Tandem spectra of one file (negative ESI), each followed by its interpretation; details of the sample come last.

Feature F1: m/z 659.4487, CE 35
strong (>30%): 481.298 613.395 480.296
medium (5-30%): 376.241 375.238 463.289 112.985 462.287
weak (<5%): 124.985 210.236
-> Tentative composition C37H64NaO8-. Another ion of the same compound would help confirm this. Much of the strong signal is not assigned to this ion. The spectrum may be mixed. Retention time: 7.3 min.

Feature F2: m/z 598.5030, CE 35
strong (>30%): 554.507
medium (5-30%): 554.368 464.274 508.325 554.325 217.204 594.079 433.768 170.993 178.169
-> The ion is C35H68NO6-. A better scan would help confirm this. Retention time: 7.3 min.

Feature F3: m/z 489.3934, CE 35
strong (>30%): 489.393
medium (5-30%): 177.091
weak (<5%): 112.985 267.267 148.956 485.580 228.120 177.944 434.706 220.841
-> Tentative composition C31H53O4-. A better scan would help confirm this. Retention time: 7.3 min.

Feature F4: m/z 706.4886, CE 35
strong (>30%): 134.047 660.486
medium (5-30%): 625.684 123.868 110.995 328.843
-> Main product ions: 660.486 C40H62N5O3-, 134.047 C5H4N5-. Tentative composition C41H64N5O5-. Retention time: 7.3 min.
Structure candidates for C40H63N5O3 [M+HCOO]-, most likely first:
adenosylhopane, CC(CCC1OC(n2cnc3c(N)ncnc32)C(O)C1O)C1CCC2(C)C1CCC1(C)C2CCC2C3(C)CCCC(C)(C)C3CCC21C (43%)
not listed (57%)

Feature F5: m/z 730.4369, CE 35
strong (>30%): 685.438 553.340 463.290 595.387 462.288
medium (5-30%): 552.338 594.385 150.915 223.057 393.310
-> Candidate ion formulas, none certain: C37H64NO13- (90% of fragment height). Retention time: 7.3 min.

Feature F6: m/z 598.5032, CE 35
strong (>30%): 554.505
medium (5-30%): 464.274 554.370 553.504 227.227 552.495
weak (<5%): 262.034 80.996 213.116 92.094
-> The ion is C35H68NO6-. A better scan would help confirm this. Retention time: 7.3 min.

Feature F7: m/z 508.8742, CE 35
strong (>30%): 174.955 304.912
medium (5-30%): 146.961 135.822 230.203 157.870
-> Likely inorganic or metal-containing ion. The spectrum may be mixed. Retention time: 7.3 min.

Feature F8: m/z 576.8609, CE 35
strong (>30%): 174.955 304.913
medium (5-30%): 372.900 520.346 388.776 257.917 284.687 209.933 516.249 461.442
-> Likely inorganic or metal-containing ion. Retention time: 7.3 min.

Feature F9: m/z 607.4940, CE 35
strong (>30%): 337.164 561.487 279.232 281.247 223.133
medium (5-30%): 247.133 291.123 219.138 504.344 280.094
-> The ion is C37H67O6-. Class: Fatty Acyls. The spectrum may be mixed. Retention time: 7.3 min.

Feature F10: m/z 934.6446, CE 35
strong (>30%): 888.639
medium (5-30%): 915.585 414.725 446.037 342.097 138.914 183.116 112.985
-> Tentative composition C53H93NO10P-. A better scan would help confirm this. Retention time: 7.3 min.

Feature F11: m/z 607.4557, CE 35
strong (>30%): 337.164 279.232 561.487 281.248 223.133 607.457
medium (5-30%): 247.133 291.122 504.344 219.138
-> Main product ions: 337.164 C18H25O6-, 281.248 C18H33O2-, 279.232 C18H31O2-, 223.133 C13H19O3-. Ion C36H63O7-, likely [M-H]- of C36H64O7; structure open. Retention time: 7.3 min.

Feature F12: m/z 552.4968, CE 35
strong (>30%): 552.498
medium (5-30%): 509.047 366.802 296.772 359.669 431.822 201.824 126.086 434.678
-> The ion is C34H66NO4-. Another ion of the same compound would help confirm this. Much of the strong signal is not assigned to this ion. Retention time: 7.3 min.

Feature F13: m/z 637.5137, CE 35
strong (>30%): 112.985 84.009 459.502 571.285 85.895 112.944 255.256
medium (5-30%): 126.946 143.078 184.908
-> Likely inorganic or metal-containing ion. Retention time: 7.3 min.

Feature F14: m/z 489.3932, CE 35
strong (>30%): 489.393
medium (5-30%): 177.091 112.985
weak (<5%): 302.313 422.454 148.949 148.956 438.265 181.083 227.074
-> The ion is C31H53O4-. A better scan would help confirm this. Retention time: 7.3 min.

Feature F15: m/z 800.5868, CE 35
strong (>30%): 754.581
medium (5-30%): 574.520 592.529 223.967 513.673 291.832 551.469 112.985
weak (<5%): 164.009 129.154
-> The ion is C44H82NO11-. Class: Sphingolipids. A better scan would help confirm this. Retention time: 7.4 min.

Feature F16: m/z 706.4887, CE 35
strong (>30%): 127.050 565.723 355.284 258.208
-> Tentative composition C41H64N5O5-. A better scan would help confirm this. Retention time: 7.4 min.
Structure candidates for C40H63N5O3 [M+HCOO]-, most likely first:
adenosylhopane, CC(CCC1OC(n2cnc3c(N)ncnc32)C(O)C1O)C1CCC2(C)C1CCC1(C)C2CCC2C3(C)CCCC(C)(C)C3CCC21C (27%)
CC(CCC1OC(n2cnc3c(N)ncnc32)C(O)C1O)C1CC2CCC3(C)C(CCC4C5(C)CCCC(C)(C)C5CCC43C)C2(C)C1 (6%)
not listed (67%)

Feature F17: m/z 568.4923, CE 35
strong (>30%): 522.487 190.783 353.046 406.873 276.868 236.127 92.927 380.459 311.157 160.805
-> Tentative composition C34H66NO5-. A better scan would help confirm this. Much of the strong signal is not assigned to this ion. Retention time: 7.4 min.

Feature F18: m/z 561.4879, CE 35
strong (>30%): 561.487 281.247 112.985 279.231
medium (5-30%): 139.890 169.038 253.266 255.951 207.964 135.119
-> Peaks explained: 281.247 C18H33O2-, 279.231 C18H31O2-, 135.119 C10H15-. Tentative composition C36H65O4-. Retention time: 7.4 min.

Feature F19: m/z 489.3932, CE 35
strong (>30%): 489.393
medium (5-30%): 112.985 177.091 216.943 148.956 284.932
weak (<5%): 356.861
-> The ion is C31H53O4-. A better scan would help confirm this. Retention time: 7.4 min.

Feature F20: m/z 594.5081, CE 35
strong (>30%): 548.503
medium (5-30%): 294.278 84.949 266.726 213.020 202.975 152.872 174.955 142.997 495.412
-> Tentative composition C36H68NO5-. Retention time: 7.4 min.

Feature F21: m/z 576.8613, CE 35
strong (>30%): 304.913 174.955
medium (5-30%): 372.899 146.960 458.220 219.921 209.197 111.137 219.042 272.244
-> Likely inorganic or metal-containing ion. Retention time: 7.4 min.

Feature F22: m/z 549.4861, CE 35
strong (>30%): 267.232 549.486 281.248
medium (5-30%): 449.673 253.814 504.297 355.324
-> Main product ions: 281.248 C18H33O2-, 267.232 C17H31O2-. Tentative composition C35H65O4-. Retention time: 7.4 min.

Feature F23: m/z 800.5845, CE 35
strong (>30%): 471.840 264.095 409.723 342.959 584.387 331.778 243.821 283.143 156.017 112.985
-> Tentative composition C44H82NO11-. A better scan would help confirm this. Much of the strong signal is not assigned to this ion. Retention time: 7.4 min.

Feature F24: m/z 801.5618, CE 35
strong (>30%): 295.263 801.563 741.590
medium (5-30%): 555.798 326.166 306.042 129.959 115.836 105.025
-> Tentative composition C44H82O10P-. A better scan would help confirm this. Retention time: 7.4 min.

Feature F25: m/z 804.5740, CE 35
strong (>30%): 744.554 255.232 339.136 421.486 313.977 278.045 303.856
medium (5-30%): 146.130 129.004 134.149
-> Assigned ions: 255.232 C16H31O2-, 129.004 CH5O7-. A weak lead: PE 36:1, C41H80NO8P, [M+CH3COO]-. Retention time: 7.4 min.

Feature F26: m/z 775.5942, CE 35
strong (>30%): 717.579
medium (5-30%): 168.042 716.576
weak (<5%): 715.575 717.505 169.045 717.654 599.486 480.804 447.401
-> Ion C42H84N2O8P-, likely [M+HCOO]- of C41H83N2O6P; structure open. Retention time: 7.4 min.

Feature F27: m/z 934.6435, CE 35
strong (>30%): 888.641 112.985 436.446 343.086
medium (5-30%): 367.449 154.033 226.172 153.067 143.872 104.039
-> Tentative composition C53H93NO10P-. A better scan would help confirm this. The spectrum may be mixed. Retention time: 7.4 min.

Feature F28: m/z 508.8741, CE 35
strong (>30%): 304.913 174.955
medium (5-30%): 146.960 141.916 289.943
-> Likely inorganic or metal-containing ion. The spectrum may be mixed. Retention time: 7.4 min.

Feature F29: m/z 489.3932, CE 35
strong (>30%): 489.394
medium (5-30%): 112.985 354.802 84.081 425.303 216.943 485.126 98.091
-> Tentative composition C31H53O4-. A better scan would help confirm this. Retention time: 7.4 min.

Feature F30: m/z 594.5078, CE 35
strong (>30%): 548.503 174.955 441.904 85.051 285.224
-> Tentative composition C36H68NO5-. Retention time: 7.5 min.

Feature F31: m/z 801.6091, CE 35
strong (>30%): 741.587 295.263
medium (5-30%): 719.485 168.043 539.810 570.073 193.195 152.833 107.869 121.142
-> Likely the lipid SM 38:2;O2 (C43H85N2O6P, [M+HCOO]-). A better scan would help confirm this. The spectrum may be mixed. Retention time: 7.5 min.

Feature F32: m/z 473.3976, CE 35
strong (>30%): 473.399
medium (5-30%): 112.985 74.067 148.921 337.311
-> Tentative composition C31H53O3-. Another ion of the same compound would help confirm this. Retention time: 7.5 min.

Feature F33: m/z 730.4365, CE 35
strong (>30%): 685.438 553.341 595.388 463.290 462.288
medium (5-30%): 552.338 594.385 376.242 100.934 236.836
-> Candidate ion formulas, none certain: C37H64NO13- (83% of fragment height). Retention time: 7.5 min.

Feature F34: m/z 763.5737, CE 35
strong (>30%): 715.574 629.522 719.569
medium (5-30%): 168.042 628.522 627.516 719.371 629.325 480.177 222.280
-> Tentative composition C45H79O9-. Another ion of the same compound would help confirm this. Retention time: 7.5 min.

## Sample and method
Source: Homo sapiens
Mass spectrometer: Obitrap ID-X Tribrid
Study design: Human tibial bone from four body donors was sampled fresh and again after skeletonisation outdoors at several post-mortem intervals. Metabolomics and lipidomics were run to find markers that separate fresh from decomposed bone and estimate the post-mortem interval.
Sample metadata: time: 790 days post-mortem; decomposition stage: Skeletonised; clinical group: deceased body donor; method: HILIC, negative ESI, metabolomics; material: tibial bone
Dataset: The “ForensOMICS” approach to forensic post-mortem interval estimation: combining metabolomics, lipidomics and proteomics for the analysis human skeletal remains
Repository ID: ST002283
